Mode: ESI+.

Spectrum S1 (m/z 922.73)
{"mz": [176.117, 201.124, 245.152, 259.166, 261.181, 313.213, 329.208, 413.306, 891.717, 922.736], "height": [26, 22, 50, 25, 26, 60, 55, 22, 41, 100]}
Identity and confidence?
Not annotated. It comes off at 10.8 min.

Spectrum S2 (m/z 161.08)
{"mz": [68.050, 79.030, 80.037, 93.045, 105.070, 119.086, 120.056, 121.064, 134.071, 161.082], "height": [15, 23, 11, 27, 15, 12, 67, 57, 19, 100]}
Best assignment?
By mass alone: 93.045 C5H5N2+, 79.030 C4H3N2+, 68.050 C4H6N+. It comes off at 10.8 min.

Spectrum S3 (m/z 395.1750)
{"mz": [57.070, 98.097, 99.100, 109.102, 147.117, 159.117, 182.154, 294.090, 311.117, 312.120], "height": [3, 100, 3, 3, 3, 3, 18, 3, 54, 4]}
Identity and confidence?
By mass alone: 98.097 C6H12N+. It comes off at 10.8 min.

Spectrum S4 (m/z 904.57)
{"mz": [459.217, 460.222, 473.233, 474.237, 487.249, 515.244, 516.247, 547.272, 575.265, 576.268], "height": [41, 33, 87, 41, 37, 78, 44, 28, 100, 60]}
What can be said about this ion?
C55H75N4O7+; most likely C55H74N4O7 as [M+H]+. No structure assigned. Class: Tetrapyrroles and derivatives. The selected precursor is its M+1 isotope peak. Confidence 0.87. It comes off at 10.8 min.

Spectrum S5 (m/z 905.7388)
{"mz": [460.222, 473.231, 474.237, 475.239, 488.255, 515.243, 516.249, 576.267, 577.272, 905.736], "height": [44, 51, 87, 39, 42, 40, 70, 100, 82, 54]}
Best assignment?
Unassigned. It comes off at 10.8 min.

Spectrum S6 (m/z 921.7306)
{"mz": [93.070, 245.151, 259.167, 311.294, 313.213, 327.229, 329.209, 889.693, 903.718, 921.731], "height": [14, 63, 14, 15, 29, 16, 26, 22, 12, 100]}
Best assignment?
By mass alone: 93.070 C7H9+. It comes off at 10.8 min.

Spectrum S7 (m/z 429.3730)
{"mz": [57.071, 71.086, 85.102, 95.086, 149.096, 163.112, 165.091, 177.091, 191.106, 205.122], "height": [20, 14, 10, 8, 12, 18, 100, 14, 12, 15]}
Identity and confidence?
By mass alone: 163.112 C11H15O+, 149.096 C10H13O+, 95.086 C7H11+, 85.102 C6H13+, 71.086 C5H11+. It comes off at 10.8 min.

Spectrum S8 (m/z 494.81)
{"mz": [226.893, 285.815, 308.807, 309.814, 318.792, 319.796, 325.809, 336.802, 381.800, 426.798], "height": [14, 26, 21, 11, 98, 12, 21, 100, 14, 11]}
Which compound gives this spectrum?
Reads as inorganic or metal-containing ion. Confidence 0.80. It comes off at 10.8 min.

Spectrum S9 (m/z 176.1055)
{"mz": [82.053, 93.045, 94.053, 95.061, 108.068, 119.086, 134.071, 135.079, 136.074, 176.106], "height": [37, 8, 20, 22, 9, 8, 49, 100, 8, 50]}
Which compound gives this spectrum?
By mass alone: 134.071 C7H8N3+, 119.086 C9H11+. It comes off at 10.8 min.

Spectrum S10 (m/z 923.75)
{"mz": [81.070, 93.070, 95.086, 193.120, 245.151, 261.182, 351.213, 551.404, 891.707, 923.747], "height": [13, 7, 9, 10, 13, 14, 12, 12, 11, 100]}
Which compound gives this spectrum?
By mass alone: 95.086 C7H11+, 93.070 C7H9+, 81.070 C6H9+. It comes off at 10.8 min.

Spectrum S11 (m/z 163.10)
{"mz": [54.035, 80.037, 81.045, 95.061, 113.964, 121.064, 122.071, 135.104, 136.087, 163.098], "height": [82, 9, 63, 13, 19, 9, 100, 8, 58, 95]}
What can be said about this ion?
By mass alone: 95.061 C5H7N2+, 81.045 C4H5N2+. It comes off at 10.8 min.

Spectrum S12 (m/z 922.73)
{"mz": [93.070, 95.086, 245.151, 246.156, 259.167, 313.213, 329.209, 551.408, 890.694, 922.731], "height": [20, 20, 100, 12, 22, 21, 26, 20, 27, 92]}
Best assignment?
By mass alone: 95.086 C7H11+, 93.070 C7H9+. It comes off at 10.8 min.

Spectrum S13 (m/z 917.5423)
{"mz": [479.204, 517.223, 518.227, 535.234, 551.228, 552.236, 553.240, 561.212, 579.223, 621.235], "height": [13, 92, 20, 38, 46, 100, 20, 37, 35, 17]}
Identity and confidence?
No confident match or formula. It comes off at 10.8 min.

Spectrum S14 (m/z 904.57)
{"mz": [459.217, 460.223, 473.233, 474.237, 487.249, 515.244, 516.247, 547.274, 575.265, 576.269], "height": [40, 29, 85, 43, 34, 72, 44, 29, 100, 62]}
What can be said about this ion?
C55H75N4O7+; most likely C55H74N4O7 as [M+H]+. No structure assigned. Class: Tetrapyrroles and derivatives. The selected precursor is its M+1 isotope peak. Confidence 0.89. It comes off at 10.8 min.

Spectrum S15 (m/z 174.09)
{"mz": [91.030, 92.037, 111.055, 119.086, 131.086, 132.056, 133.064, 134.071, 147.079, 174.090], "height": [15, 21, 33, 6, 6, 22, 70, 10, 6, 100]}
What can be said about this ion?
By mass alone: 134.071 C7H8N3+, 132.056 C7H6N3+, 131.086 C10H11+, 119.086 C9H11+. It comes off at 10.9 min.

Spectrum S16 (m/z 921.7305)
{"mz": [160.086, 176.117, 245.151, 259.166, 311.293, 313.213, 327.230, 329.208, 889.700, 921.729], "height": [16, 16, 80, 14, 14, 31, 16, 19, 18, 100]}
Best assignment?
No confident match or formula. It comes off at 10.9 min.

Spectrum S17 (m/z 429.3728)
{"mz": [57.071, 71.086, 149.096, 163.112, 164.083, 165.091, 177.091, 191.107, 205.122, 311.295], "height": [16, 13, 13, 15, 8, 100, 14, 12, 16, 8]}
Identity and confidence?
By mass alone: 163.112 C11H15O+, 149.096 C10H13O+, 71.086 C5H11+. It comes off at 10.9 min.

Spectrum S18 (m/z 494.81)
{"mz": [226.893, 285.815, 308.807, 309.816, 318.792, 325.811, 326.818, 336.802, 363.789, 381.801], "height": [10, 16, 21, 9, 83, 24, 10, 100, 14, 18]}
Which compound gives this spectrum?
Reads as inorganic or metal-containing ion. Confidence 0.80. It comes off at 10.9 min.

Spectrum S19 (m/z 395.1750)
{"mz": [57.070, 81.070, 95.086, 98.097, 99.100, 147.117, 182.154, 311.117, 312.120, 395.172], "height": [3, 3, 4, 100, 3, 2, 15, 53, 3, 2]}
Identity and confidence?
By mass alone: 98.097 C6H12N+. It comes off at 10.9 min.

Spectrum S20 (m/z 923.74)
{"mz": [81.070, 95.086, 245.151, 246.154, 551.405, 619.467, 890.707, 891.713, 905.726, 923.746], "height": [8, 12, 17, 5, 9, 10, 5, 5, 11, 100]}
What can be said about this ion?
By mass alone: 95.086 C7H11+, 81.070 C6H9+. It comes off at 10.9 min.

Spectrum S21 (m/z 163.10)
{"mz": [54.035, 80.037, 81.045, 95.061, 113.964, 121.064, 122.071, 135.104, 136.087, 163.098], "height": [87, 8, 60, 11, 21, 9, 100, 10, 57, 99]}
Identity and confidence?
By mass alone: 95.061 C5H7N2+, 81.045 C4H5N2+. It comes off at 10.9 min.

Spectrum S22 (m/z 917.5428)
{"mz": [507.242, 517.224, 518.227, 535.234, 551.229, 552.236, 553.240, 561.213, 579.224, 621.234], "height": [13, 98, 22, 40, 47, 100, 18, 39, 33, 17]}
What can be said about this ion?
No annotation. It comes off at 10.9 min.

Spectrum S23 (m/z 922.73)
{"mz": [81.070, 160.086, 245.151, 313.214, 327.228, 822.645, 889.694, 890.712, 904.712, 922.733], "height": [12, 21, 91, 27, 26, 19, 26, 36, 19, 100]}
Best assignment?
By mass alone: 81.070 C6H9+. It comes off at 10.9 min.

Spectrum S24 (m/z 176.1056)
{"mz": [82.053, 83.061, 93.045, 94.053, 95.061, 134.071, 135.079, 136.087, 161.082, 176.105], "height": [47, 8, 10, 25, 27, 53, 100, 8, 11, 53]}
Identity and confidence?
By mass alone: 161.082 C8H9N4+, 136.087 C7H10N3+, 134.071 C7H8N3+. It comes off at 10.9 min.

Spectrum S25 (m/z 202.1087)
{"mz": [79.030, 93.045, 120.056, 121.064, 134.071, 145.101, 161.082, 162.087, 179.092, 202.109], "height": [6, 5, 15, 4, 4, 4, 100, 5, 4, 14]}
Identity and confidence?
By mass alone: 161.082 C8H9N4+, 120.056 C6H6N3+, 93.045 C5H5N2+, 79.030 C4H3N2+. It comes off at 10.9 min.

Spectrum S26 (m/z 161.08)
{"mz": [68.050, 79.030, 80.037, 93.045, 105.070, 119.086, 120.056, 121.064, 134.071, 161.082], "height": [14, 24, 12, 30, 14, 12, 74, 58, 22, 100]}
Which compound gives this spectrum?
By mass alone: 93.045 C5H5N2+, 79.030 C4H3N2+, 68.050 C4H6N+. It comes off at 10.9 min.

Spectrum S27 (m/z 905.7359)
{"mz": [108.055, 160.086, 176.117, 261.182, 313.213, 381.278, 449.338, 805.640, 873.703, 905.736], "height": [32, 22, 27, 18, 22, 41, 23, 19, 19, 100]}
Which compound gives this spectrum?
Unassigned. It comes off at 10.9 min.

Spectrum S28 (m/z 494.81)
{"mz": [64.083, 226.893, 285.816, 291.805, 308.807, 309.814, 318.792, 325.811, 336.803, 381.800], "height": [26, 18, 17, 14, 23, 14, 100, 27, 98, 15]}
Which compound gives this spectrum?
Reads as inorganic or metal-containing ion. Confidence 0.80. It comes off at 10.9 min.

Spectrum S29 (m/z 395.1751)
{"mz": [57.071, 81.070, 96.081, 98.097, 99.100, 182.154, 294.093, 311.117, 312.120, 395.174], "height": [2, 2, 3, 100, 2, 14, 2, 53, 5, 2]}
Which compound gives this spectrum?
By mass alone: 98.097 C6H12N+. It comes off at 10.9 min.

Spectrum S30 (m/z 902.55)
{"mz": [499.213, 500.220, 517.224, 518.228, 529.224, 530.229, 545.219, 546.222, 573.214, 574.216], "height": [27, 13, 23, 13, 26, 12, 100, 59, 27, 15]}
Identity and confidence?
C55H73N4O7+; most likely C55H72N4O7 as [M+H]+. No structure assigned. The selected precursor is its M+1 isotope peak. Confidence 0.83. It comes off at 10.9 min.

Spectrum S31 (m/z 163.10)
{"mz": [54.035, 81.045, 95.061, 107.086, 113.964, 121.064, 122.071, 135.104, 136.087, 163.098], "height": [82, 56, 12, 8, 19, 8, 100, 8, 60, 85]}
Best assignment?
By mass alone: 122.071 C6H8N3+, 107.086 C8H11+, 95.061 C5H7N2+, 81.045 C4H5N2+. It comes off at 10.9 min.

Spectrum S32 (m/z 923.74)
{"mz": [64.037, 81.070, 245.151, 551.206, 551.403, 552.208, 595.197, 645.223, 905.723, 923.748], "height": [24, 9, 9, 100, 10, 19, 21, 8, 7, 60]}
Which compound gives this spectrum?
By mass alone: 81.070 C6H9+. It comes off at 10.9 min.

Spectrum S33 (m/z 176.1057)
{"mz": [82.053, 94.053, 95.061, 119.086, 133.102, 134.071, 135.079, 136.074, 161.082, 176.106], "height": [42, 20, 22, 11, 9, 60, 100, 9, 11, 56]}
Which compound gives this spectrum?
By mass alone: 161.082 C8H9N4+, 134.071 C7H8N3+, 119.086 C9H11+. It comes off at 11.0 min.

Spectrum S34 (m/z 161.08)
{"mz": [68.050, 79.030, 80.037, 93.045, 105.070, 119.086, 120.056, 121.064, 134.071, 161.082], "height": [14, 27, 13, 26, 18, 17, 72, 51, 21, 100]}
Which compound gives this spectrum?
By mass alone: 93.045 C5H5N2+, 79.030 C4H3N2+, 68.050 C4H6N+. It comes off at 11.0 min.

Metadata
Species: Euphorbiaceae
Mass spectrometer: Q-Exactive Plus
Preparation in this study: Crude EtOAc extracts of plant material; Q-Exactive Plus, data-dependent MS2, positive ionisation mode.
Sample: setting: New Caledonia; method: Q-Exactive Plus, ddMS2, positive mode; material: plant crude extract; extract: ethyl acetate
Title: New Caledonian Euphorbiaceae part1
Repository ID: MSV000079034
